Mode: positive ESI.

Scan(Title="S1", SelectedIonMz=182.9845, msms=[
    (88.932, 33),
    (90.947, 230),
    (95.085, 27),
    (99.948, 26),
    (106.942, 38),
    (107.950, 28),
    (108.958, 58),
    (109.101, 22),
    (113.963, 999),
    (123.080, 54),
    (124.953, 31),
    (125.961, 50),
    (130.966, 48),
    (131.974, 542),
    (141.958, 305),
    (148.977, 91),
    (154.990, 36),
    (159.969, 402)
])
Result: Likely inorganic or metal-containing ion. Retention 3.8 min.

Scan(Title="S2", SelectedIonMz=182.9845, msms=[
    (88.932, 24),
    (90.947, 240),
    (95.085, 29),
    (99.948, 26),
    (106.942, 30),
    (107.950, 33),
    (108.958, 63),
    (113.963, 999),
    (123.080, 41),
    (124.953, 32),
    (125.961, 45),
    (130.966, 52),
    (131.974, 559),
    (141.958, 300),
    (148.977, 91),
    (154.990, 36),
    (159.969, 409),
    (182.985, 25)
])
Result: Likely inorganic or metal-containing ion. Retention 3.9 min.

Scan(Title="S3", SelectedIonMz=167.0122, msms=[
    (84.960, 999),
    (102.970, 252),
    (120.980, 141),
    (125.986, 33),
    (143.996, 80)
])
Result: Likely inorganic or metal-containing ion. Retention 4.0 min.

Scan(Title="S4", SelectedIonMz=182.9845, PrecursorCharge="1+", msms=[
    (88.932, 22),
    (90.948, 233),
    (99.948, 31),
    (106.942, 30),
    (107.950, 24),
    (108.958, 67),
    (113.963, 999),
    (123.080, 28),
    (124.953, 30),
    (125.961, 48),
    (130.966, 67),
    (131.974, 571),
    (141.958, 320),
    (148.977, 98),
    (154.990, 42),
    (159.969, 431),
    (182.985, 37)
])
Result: Likely inorganic or metal-containing ion. Retention 4.2 min.

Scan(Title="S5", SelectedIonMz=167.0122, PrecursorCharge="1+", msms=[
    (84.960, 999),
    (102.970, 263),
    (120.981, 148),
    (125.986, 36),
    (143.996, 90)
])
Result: Likely inorganic or metal-containing ion. Retention 4.1 min.

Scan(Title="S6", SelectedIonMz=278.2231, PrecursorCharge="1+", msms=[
    (81.070, 27),
    (84.081, 23),
    (95.085, 46, "C7H11+"),
    (109.101, 21),
    (224.237, 202, "C15H30N+ loss of H3ClO"),
    (240.231, 25),
    (242.247, 999, "C15H32NO+ loss of HCl"),
    (278.224, 247, "C15H33ClNO+ (precursor)")
])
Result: C15H33ClNO+; most likely C15H32ClNO as [M+H]+. No structure assigned. Retention 4.1 min.

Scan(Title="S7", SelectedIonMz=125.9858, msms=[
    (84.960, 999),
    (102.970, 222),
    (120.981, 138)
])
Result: Probably not a sample metabolite as such: calcium adduct ion, CaC3H4NO2+. Retention 3.8 min.

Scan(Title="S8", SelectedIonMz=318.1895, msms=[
    (81.070, 27),
    (95.085, 31),
    (113.059, 308, "C6H9O2+"),
    (208.206, 999),
    (244.182, 272),
    (246.179, 137),
    (280.158, 85),
    (282.155, 161)
])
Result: Tentative composition C15H28NO6+. This scan alone may not settle the call. Retention 3.9 min.

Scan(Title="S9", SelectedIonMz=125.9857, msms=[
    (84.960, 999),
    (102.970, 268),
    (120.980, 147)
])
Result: Probably not a sample metabolite as such: calcium adduct ion, CaC3H4NO2+. Retention 3.9 min.

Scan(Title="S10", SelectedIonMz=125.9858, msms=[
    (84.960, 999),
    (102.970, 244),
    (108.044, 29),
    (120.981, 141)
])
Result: Probably not a sample metabolite as such: calcium adduct ion, CaC3H4NO2+. Retention 4.3 min.

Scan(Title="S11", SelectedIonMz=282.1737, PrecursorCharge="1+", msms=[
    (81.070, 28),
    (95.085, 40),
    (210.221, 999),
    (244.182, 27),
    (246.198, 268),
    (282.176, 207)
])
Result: Tentative composition C14H30Cl2N+. Some main peaks are unassigned, so the spectrum may be mixed. Retention 4.2 min.

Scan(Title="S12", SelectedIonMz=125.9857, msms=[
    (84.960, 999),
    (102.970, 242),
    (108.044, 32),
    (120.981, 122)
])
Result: Probably not a sample metabolite as such: calcium adduct ion, CaC3H4NO2+. Retention 4.2 min.

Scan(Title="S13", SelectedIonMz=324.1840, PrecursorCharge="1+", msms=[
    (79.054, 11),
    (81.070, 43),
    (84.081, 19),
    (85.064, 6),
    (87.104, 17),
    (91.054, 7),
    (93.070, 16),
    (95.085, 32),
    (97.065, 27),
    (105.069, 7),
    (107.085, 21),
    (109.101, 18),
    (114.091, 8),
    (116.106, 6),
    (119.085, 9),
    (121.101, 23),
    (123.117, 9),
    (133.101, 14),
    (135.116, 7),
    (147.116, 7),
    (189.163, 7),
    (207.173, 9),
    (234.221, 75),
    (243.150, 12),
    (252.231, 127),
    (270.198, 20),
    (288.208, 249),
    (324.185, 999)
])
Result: Neutral losses: HCl to 288.208. Low-mass fragments fit 133.101 C10H13+, 121.101 C9H13+, 109.101 C8H13+, 107.085 C8H11+, 97.065 C6H9O+, 95.085 C7H11+, 93.070 C7H9+, 84.081 C5H10N+, 81.070 C6H9+. Retention 4.0 min.

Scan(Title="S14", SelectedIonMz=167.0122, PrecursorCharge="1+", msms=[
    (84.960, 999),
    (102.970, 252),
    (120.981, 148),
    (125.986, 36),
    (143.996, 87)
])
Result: Likely inorganic or metal-containing ion. Retention 4.2 min.

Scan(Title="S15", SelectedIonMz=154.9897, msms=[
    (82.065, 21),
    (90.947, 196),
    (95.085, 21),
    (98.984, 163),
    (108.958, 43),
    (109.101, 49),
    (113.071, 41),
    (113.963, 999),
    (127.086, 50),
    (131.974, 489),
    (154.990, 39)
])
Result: Likely inorganic or metal-containing ion. Retention 4.2 min.

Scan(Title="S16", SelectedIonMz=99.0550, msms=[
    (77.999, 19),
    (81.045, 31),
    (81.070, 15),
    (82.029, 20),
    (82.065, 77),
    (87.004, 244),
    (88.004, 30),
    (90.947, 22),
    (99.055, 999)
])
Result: C4H7N2O+; most likely C4H6N2O as [M+H]+. No structure assigned. Retention 3.8 min.

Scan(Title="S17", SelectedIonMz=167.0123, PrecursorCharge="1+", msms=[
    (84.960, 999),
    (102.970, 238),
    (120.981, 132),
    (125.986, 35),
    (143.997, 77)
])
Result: Likely inorganic or metal-containing ion. Retention 3.9 min.

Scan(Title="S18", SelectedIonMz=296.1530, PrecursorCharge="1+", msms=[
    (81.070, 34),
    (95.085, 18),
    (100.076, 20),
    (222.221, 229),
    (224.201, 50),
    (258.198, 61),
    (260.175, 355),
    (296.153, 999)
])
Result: Low-mass fragments fit 100.076 C5H10NO+, 81.070 C6H9+. Retention 3.8 min.

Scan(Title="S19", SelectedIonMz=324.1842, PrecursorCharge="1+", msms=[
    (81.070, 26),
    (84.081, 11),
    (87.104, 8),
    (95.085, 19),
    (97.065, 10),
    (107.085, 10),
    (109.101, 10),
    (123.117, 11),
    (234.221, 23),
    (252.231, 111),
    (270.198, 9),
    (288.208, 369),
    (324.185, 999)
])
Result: Neutral losses: HCl to 288.208. Low-mass fragments fit 95.085 C7H11+, 81.070 C6H9+. Retention 4.2 min.

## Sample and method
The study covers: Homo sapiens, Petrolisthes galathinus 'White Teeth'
Acquired on: Q Exactive
Sample metadata: method: C18 reverse phase, ESI positive, Q Exactive; extract: methanol-water (1:1)
Project: phase2 1000 teeth
Tags: Teeth, Stains
